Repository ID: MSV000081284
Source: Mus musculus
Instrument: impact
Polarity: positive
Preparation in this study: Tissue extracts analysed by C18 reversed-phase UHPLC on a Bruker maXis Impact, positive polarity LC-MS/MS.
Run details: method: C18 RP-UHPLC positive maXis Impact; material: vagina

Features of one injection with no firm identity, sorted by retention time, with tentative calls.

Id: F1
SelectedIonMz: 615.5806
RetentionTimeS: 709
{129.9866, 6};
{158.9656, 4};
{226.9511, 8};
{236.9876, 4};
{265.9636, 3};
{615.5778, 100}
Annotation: Reads as inorganic or metal-containing ion.

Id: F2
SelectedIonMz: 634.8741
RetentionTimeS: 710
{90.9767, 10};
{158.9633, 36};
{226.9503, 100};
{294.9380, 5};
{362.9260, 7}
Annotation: Reads as inorganic or metal-containing ion.

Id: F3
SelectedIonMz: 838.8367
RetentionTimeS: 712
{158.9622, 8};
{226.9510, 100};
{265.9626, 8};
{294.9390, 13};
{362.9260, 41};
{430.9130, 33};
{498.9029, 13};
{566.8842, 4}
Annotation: Probably not a sample metabolite as such: salt cluster ion, C12H8O20F6Na11+.
